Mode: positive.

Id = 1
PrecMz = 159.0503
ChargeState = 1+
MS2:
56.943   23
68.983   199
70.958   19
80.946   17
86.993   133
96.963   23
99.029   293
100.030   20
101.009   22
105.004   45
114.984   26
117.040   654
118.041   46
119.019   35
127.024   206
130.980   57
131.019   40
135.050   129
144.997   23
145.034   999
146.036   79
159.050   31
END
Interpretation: Probably not a sample metabolite as such: magnesium adduct ion, MgC5H11O4+. RT = 1.1 min Collision energy 40.

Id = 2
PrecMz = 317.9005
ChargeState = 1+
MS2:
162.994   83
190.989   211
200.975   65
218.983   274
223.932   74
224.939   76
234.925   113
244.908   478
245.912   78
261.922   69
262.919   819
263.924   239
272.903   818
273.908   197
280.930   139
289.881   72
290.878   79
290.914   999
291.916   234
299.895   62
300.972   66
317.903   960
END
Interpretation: Likely inorganic or metal-containing ion. RT = 1.1 min Collision energy 40.

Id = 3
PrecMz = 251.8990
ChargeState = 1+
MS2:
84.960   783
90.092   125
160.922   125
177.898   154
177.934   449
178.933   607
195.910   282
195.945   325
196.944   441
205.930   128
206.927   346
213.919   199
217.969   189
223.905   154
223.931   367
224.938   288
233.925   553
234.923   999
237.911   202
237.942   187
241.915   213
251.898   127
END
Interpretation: Likely inorganic or metal-containing ion. The spectrum may be mixed. RT = 1.1 min Collision energy 40.

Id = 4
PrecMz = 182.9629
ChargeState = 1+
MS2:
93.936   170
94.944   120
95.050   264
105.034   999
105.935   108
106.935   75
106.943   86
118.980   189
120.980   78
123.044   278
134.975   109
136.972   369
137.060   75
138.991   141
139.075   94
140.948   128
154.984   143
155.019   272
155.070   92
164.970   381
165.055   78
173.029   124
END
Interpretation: No formula scored well. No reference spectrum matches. The spectrum may be mixed. RT = 1.1 min Collision energy 40.

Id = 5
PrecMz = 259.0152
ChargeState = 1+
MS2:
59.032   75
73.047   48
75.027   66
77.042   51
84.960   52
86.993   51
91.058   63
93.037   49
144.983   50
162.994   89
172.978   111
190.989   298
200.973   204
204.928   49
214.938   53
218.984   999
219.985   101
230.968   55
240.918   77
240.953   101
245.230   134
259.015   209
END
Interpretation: No formula scored well. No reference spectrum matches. The spectrum may be mixed. RT = 1.1 min Collision energy 40.

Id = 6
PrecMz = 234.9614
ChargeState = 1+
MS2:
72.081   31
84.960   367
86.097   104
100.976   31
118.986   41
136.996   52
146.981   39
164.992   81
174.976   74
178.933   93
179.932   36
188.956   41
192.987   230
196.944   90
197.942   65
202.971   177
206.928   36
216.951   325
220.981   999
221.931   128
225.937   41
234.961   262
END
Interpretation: Likely inorganic or metal-containing ion. The spectrum may be mixed. RT = 1.1 min Collision energy 40.

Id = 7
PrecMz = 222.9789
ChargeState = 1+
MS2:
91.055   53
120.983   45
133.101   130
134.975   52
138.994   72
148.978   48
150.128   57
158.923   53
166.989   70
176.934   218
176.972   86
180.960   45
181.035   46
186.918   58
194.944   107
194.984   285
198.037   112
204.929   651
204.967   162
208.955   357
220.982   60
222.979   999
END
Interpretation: Likely inorganic or metal-containing ion. The spectrum may be mixed. RT = 1.1 min Collision energy 40.

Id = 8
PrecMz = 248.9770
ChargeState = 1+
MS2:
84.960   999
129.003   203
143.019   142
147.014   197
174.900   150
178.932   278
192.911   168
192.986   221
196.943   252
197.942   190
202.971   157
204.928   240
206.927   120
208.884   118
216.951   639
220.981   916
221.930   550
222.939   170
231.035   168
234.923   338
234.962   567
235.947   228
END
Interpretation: Likely inorganic or metal-containing ion. The spectrum may be mixed. RT = 1.1 min Collision energy 40.

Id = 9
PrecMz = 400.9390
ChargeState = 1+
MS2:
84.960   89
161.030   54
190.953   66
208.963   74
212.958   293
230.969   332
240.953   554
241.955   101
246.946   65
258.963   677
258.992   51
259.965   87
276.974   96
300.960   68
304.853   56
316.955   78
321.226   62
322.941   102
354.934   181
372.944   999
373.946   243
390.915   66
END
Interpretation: Likely inorganic or metal-containing ion. RT = 1.2 min Collision energy 40.

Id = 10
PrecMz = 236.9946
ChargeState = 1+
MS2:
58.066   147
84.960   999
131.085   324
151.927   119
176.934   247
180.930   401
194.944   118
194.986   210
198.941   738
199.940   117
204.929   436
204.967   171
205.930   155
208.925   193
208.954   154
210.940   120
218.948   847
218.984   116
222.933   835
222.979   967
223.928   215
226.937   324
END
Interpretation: Likely inorganic or metal-containing ion. The spectrum may be mixed. RT = 1.2 min Collision energy 40.

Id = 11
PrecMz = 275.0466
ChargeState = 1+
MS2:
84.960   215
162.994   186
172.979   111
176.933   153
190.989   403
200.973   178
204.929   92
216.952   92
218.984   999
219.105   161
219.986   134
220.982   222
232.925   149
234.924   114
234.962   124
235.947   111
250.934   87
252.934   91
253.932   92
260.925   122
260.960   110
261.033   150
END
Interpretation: Likely inorganic or metal-containing ion. The spectrum may be mixed. RT = 1.2 min Collision energy 40.

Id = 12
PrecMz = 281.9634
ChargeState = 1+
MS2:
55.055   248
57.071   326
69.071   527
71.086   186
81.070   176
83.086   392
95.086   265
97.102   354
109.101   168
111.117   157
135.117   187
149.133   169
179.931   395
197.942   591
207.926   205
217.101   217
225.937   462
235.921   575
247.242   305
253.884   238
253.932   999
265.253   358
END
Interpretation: Mass differences fit C2H4 to 253.932, C2H6O to 235.921. Low-mass fragments fit 81.070 C6H9+, 71.086 C5H11+, 69.071 C5H9+, 57.071 C4H9+, 55.055 C4H7+. No formula scored well. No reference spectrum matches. The spectrum may be mixed. RT = 1.1 min Collision energy 40.

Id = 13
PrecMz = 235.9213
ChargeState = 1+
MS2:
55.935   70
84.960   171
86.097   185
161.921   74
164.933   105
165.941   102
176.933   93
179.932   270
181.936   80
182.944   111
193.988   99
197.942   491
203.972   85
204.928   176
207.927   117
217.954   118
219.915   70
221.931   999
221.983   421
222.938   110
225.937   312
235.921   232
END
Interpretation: Likely inorganic or metal-containing ion. The spectrum may be mixed. RT = 1.1 min Collision energy 40.

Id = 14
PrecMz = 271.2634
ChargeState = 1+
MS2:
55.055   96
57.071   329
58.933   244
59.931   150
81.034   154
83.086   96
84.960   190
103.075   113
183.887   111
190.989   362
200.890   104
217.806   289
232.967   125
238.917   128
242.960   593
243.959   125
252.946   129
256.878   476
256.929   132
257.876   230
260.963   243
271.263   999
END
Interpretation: Ion C17H35O2+, likely [M+H]+ of C17H34O2; structure open. Much of the strong signal is not assigned to this ion. The spectrum may be mixed. RT = 1.1 min Collision energy 40.

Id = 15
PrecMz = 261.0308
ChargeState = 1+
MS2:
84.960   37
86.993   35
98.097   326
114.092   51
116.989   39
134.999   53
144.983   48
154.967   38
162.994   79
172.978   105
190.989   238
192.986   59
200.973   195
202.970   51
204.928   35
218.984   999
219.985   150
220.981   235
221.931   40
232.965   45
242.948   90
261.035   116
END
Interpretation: Likely inorganic or metal-containing ion. The spectrum may be mixed. RT = 1.1 min Collision energy 40.

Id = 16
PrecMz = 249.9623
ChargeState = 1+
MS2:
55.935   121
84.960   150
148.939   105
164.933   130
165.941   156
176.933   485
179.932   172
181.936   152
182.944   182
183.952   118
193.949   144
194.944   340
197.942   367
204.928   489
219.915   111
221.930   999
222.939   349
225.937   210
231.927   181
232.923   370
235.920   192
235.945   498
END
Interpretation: Likely inorganic or metal-containing ion. The spectrum may be mixed. RT = 1.1 min Collision energy 40.

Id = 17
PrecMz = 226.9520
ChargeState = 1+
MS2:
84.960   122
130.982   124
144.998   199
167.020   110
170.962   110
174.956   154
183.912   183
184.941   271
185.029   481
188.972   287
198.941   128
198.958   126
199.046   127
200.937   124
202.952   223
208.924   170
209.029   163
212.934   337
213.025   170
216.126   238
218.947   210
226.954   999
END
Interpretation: Likely inorganic or metal-containing ion. The spectrum may be mixed. RT = 1.1 min Collision energy 40.

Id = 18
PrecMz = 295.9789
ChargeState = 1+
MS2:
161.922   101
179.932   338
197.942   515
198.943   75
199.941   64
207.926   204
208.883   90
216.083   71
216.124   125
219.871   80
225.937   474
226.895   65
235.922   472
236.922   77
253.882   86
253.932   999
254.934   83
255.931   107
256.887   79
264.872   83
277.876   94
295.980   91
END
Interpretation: Likely inorganic or metal-containing ion. RT = 1.1 min Collision energy 40.

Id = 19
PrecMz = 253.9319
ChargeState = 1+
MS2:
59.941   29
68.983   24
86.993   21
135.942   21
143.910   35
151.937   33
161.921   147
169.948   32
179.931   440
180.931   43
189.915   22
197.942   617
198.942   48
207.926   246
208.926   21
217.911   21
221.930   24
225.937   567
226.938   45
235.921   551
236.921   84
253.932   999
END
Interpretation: Likely inorganic or metal-containing ion. RT = 1.1 min Collision energy 40.

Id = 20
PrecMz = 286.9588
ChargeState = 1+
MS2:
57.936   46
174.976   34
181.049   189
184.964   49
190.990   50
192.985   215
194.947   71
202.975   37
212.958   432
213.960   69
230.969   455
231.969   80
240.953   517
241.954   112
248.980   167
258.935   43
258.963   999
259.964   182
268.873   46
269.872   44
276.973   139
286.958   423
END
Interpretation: Likely inorganic or metal-containing ion. RT = 1.1 min Collision energy 40.

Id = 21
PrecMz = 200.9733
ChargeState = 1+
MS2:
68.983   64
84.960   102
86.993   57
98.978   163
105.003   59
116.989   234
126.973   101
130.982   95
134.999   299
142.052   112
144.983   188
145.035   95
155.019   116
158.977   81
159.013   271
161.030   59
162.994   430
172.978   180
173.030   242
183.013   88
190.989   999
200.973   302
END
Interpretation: Mass differences fit CO to 172.978, C2H2O3 to 126.973. No formula scored well. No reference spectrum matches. RT = 1.1 min Collision energy 40.

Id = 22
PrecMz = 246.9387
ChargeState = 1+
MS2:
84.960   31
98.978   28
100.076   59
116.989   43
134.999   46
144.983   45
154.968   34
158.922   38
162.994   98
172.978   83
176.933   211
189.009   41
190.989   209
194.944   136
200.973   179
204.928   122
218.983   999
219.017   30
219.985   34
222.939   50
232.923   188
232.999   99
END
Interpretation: Likely inorganic or metal-containing ion. The spectrum may be mixed. RT = 1.1 min Collision energy 40.

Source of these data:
Species: Triticum aestivum
MS platform: Thermo Q Exactive HF-X Orbitrap
Material: grain
Strain: Zhengmai 7698
Extract: 80% methanol
Method: positive polarity, C18
This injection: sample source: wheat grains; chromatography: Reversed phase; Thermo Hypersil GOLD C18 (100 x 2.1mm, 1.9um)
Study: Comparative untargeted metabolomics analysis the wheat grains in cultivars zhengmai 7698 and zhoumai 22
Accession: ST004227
